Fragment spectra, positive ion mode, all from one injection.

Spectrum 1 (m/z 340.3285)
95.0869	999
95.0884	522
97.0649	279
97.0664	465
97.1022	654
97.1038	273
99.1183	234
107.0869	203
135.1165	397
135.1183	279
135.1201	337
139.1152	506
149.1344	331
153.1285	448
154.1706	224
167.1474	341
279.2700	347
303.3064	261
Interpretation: Ion formula probably C22H43O2+. The selected precursor is its M+1 isotope peak.

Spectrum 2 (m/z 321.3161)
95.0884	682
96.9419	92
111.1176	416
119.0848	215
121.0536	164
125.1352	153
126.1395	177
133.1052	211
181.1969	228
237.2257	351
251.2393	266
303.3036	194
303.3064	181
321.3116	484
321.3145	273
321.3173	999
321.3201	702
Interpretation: Ion formula probably C22H41O+. Another ion of the same compound would help confirm this.

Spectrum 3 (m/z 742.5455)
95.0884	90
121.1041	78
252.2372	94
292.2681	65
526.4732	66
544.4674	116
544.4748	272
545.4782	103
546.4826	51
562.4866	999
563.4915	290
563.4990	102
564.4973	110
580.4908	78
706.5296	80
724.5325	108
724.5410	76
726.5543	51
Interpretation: A weak lead: HexCer 35:3;O4, C41H75NO10, [M+H]+.
Assigned peaks: 724.5410 = C41H74NO9+ (loss of H2O) | 724.5325 = C41H74NO9+ (loss of H2O) | 706.5296 = C41H72NO8+ (loss of 2 H2O) | 580.4908 = C35H66NO5+ (loss of C6H10O5) | 563.4990 = C36H67O4+ (loss of C5H9NO6) | 562.4866 = C35H64NO4+ (loss of C6H12O6) | 544.4748 = C35H62NO3+ (loss of C6H14O7) | 544.4674 = C35H62NO3+ (loss of C6H14O7)

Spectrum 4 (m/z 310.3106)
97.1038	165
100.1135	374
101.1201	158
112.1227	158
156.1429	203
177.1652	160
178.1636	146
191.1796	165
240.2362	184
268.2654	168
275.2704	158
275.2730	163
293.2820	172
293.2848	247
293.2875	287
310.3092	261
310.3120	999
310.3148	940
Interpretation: Ion formula probably C20H40NO+. A better scan would help confirm this.

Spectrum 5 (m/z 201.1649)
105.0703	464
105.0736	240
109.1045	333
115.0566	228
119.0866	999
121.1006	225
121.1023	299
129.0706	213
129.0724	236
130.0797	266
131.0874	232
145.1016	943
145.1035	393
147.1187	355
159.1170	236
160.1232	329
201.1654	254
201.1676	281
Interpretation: Ion formula probably C15H21+.
Assigned peaks: 201.1654 = precursor | 159.1170 = C12H15+ (loss of C3H6) | 145.1016 = C11H13+ (loss of C4H8) | 129.0706 = C10H9+ (loss of C5H12) | 121.1023 = C9H13+ (loss of C6H8) | 121.1006 = C9H13+ (loss of C6H8) | 119.0866 = C9H11+ (loss of C6H10) | 105.0703 = C8H9+ (loss of C7H12)

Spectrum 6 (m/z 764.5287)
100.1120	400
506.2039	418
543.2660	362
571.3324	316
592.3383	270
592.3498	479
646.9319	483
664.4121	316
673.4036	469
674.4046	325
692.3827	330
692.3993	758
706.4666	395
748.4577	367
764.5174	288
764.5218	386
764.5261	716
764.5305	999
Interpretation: Ion formula probably C41H75NNaO10+. Another ion of the same compound would help confirm this.

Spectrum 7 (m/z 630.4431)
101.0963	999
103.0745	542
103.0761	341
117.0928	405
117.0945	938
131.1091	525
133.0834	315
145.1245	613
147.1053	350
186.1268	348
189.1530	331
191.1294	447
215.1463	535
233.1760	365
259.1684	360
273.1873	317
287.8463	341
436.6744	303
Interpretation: Ion formula probably C36H60N3O6+. This spectrum alone may not be enough to confirm it.
Assigned peaks: 273.1873 = C18H25O2+ | 259.1684 = C17H23O2+ | 233.1760 = C12H25O4+ | 191.1294 = C9H19O4+ | 186.1268 = C13H16N+ | 103.0761 = C5H11O2+ | 103.0745 = C5H11O2+ | 101.0963 = C6H13O+

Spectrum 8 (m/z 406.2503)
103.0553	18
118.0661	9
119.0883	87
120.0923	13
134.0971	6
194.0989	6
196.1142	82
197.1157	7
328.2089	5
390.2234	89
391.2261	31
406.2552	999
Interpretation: Best structure, with high confidence: diAMS, CC(C)(c1ccccc1)c1ccc(Nc2ccc(C(C)(C)c3ccccc3)cc2)cc1 (C30H31N, [M+H]+).

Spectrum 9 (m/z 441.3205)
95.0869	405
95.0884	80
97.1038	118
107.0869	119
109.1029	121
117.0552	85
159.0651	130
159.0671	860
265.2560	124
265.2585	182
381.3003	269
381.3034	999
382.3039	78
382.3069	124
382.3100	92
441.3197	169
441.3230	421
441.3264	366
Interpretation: Ion formula probably C25H45O6+. This spectrum alone may not be enough to confirm it.
Assigned peaks: 441.3264 = precursor | 441.3230 = precursor | 441.3197 = precursor | 381.3034 = C23H41O4+ (loss of C2H4O2) | 381.3003 = C23H41O4+ (loss of C2H4O2) | 159.0651 = C7H11O4+ | 117.0552 = C5H9O3+ | 107.0869 = C8H11+ | 95.0869 = C7H11+

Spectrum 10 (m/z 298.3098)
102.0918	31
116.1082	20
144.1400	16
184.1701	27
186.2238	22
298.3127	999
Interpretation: Ion formula probably C19H40NO+.

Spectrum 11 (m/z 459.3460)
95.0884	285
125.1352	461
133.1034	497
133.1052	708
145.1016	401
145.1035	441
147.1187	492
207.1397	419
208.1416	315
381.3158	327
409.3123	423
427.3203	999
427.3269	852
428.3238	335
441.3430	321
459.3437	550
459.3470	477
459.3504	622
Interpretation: Ion formula probably C29H47O4+. Much of the strong signal is not assigned to this ion.

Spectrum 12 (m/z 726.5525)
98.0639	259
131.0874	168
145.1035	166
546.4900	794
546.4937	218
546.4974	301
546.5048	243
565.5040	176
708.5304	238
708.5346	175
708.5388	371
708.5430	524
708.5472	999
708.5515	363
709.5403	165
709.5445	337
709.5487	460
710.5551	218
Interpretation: C41H76NO9+; most likely C41H77NO10 as [M+H-H2O]+. No structure assigned.
Assigned peaks: 708.5472 = C41H74NO8+ (loss of H2O) | 708.5430 = C41H74NO8+ (loss of H2O) | 708.5388 = C41H74NO8+ (loss of H2O) | 708.5346 = C41H74NO8+ (loss of H2O) | 546.4900 = C35H64NO3+ (loss of C6H12O6)

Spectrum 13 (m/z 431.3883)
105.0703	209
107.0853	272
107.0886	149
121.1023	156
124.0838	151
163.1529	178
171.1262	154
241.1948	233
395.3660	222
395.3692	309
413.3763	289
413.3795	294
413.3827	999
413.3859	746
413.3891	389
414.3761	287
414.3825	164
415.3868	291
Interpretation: Ion formula probably C29H51O2+. Much of the strong signal is not assigned to this ion.

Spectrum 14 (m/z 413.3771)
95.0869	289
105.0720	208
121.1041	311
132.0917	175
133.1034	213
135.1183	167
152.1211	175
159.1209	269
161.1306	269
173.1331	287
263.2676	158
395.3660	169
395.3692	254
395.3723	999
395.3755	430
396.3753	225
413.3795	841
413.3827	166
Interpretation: Ion formula probably C29H49O+.

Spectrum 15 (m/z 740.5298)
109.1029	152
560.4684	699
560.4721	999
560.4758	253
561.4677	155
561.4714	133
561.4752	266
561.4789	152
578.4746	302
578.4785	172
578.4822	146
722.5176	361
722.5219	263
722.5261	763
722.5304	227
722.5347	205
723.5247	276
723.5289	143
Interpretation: A weak lead: HexCer 35:4;O4, C41H73NO10, [M+H]+.
Assigned peaks: 722.5261 = C41H72NO9+ (loss of H2O) | 722.5219 = C41H72NO9+ (loss of H2O) | 722.5176 = C41H72NO9+ (loss of H2O) | 578.4822 = C35H64NO5+ (loss of C6H10O5) | 578.4785 = C35H64NO5+ (loss of C6H10O5) | 578.4746 = C35H64NO5+ (loss of C6H10O5) | 560.4721 = C35H62NO4+ (loss of C6H12O6) | 560.4684 = C35H62NO4+ (loss of C6H12O6)

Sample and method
The study covers: Penicillium atramentosum, Vibrio cholerae O1 biovar El Tor
Acquired on: timsTOF fleX
Preparation in this study: LC-TIMS-MS/MS and MALDI-TIMS-qTOF imaging on a timsTOF fleX; samples at 1 mg/mL in methanol.
Study design: Raw timsTOF fleX data were converted to open formats (mzML, imzML) with the TIMSCONVERT workflow to preserve ion mobility data. Samples include extracts from Penicillium atramentosum and Vibrio cholerae, alongside a methanol solvent control.
Method: timsTOF fleX
Data set: TIMSCONVERT Raw Data LC-TIMS-MS/MS MALDI-TIMS-qTOF-DD MAALDI-TIMS-qTOF-IMS
MassIVE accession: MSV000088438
